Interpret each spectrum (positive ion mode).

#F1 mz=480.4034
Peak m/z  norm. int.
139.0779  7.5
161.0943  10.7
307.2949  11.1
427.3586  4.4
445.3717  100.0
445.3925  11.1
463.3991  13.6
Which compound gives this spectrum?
Ion formula probably C29H54NO4+. Another ion of the same compound would help confirm this. Retention time: 5.1 min.

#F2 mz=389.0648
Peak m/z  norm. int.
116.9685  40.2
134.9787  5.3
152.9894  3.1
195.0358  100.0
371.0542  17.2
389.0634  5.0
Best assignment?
The ion at 195.0358 would be the monomer if this is a proton-bound dimer. Neutral losses: H2O to 371.0542. Retention time: 3.4 min.

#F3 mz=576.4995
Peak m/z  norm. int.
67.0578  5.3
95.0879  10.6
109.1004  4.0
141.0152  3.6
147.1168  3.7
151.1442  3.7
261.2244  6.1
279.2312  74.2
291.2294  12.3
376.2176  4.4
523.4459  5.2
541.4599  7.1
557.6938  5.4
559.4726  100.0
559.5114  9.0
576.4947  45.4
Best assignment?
Ion formula probably C36H66NO4+. A better scan would help confirm this. (p = 0.83). Retention time: 4.1 min.
Annotated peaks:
- 279.2312 = C18H31O2+
- 541.4599 = C36H61O3+
- 559.4726 = C36H63O4+
- 576.4947 = precursor
Possible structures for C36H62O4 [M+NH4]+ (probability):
- 7% CCCCCC1C=CC2C(C=CC(CCCCCCCC(=O)O)C2CCCCCCCC(=O)O)C1CCCCC
- 93% not listed

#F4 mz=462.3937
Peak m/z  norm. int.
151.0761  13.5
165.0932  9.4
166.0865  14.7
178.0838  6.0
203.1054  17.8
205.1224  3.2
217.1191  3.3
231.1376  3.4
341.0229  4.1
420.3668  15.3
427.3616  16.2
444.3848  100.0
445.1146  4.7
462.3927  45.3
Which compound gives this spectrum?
The ion is C29H52NO3+. A better scan would help confirm this. (p = 0.94). Retention time: 4.1 min.
Annotated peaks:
- 151.0761 = C9H11O2+
- 166.0865 = C9H12NO2+
- 444.3848 = C29H50NO2+
- 462.3927 = precursor

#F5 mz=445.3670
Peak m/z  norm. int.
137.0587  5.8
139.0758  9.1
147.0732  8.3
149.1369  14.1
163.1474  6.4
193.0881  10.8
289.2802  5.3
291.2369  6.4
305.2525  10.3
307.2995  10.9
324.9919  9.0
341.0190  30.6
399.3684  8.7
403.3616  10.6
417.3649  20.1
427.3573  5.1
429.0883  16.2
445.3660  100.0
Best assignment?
Ion formula probably C29H49O3+. Retention time: 9.8 min.

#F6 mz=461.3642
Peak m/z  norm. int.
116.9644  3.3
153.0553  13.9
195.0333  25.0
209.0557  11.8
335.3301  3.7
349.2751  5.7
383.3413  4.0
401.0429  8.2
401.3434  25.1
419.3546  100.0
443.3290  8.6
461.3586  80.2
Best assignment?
Neutral losses: C2H2O to 419.3546, C2H4O2 to 401.3434. Fragments with one fitting formula: 153.0553 C8H9O3+. Formula candidates: C29H49O4+ 0.26. Retention time: 4.2 min.

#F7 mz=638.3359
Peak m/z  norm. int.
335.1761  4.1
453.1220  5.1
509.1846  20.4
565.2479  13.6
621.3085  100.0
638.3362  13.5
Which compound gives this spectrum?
Ion formula probably C33H54NO7P2+. (p = 0.59). Retention time: 4.9 min.
Annotated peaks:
- 453.1220 = C21H27O7P2+
- 509.1846 = C25H35O7P2+
- 565.2479 = C29H43O7P2+
- 621.3085 = C33H51O7P2+
- 638.3362 = precursor
Possible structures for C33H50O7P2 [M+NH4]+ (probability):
- 39% CC(C)(C)c1ccc(OP2OCC3(CO2)COP(=O)(Oc2ccc(C(C)(C)C)cc2C(C)(C)C)OC3)c(C(C)(C)C)c1
- 61% not listed

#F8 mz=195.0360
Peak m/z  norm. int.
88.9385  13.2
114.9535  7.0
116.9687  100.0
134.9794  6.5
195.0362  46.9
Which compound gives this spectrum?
Likely inorganic or metal-containing ion. (p = 0.80). Retention time: 3.1 min.

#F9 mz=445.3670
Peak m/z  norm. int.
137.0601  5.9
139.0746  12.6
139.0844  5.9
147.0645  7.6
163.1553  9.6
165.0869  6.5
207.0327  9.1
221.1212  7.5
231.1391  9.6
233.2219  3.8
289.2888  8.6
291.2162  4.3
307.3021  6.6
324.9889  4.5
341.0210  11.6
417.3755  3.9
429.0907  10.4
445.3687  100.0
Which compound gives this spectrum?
The ion is C29H49O3+. A better scan would help confirm this. Retention time: 8.9 min.

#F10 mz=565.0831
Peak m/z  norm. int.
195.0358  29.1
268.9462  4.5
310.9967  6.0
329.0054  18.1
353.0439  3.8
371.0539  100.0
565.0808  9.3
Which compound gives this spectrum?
Formula candidates: C16H27N2O16P2+ 0.16. Retention time: 3.8 min.

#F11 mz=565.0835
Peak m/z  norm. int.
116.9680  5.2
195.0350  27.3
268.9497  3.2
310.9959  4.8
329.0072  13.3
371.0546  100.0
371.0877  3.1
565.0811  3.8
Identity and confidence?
Formula candidates: C27H22N2O8PS+ 0.11. Retention time: 8.1 min.

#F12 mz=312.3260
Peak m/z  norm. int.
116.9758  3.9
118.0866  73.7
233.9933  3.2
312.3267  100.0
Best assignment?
Ion formula probably C20H42NO+. Retention time: 4.4 min.

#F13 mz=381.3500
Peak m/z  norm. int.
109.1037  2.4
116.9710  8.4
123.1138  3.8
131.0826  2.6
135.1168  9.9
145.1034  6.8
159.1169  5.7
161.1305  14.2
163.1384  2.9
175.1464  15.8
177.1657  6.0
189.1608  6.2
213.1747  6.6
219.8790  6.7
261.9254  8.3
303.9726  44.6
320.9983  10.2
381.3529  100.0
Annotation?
Fragments with one fitting formula: 159.1169 C12H15+, 135.1168 C10H15+. Retention time: 10.5 min.

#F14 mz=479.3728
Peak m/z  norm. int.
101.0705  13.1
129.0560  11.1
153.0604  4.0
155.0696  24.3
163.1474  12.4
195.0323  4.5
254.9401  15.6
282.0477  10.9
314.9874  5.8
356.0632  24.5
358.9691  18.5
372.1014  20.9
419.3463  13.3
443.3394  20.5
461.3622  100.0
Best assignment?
Neutral losses: H2O to 461.3622. Fragments with one fitting formula: 101.0705 C4H9N2O+. Retention time: 4.4 min.

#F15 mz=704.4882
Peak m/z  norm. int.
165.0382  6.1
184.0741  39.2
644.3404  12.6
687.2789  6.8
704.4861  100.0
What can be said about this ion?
Tentatively the lipid PS 31:0 (C37H72NO10P, [M+H-H2O]+). A better scan would help confirm this. (p = 0.67). Retention time: 3.4 min.
Annotated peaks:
- 184.0741 = C5H15NO4P+
- 704.4861 = precursor

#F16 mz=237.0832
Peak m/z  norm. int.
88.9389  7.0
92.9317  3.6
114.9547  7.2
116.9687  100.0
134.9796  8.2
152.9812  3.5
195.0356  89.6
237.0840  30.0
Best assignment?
Reads as calcium adduct ion (CaC8H21O3S+). (p = 0.93). Retention time: 3.1 min.

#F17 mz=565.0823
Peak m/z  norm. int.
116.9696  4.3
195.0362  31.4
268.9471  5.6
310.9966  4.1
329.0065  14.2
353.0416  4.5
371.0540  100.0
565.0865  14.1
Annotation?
Formula candidates: C16H27N2O16P2+ 0.28. Retention time: 8.3 min.

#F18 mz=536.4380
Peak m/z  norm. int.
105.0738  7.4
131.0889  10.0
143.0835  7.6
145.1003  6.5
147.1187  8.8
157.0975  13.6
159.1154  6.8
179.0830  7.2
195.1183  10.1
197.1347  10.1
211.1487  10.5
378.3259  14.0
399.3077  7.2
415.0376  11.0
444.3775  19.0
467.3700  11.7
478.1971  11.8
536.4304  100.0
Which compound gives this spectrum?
Fragments with one fitting formula: 157.0975 C7H13N2O2+. Retention time: 9.4 min.

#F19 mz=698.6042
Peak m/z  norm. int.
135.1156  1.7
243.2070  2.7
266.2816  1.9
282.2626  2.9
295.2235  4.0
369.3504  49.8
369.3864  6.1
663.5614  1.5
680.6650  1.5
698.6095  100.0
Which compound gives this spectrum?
Ion formula probably C45H80NO4+. A better scan would help confirm this. (p = 0.64). Retention time: 8.6 min.
Annotated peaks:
- 369.3504 = C27H45+
- 698.6095 = precursor

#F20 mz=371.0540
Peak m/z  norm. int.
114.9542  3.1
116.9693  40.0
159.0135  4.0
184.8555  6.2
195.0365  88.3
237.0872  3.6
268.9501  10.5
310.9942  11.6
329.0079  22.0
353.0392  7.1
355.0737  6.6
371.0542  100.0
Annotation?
Likely metal adduct ion. (p = 0.78). Retention time: 8.3 min.

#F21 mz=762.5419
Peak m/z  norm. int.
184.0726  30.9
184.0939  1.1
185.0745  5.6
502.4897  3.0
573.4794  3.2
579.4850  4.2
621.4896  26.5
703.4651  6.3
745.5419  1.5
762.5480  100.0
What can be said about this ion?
Tentatively the lipid PC O-36:7 (C44H76NO7P, [M+H]+). (p = 0.63). Retention time: 5.9 min.
Annotated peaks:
- 184.0726 = C5H15NO4P+
- 621.4896 = C41H65O4+
- 762.5480 = precursor

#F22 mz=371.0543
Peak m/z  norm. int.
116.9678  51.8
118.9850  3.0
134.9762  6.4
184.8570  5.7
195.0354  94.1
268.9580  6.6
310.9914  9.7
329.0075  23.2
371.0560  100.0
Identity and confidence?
Likely metal adduct ion. (p = 0.78). Retention time: 3.4 min.

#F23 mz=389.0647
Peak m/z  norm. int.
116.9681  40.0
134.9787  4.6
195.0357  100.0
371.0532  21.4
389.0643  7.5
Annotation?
The ion at 195.0357 would be the monomer if this is a proton-bound dimer. Retention time: 3.1 min.

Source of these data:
Sample origin: Homo sapiens
Study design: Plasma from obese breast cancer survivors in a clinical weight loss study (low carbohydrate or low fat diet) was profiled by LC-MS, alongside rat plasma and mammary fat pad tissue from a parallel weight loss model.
This injection: material: plasma; method: QTOF positive mode
Title: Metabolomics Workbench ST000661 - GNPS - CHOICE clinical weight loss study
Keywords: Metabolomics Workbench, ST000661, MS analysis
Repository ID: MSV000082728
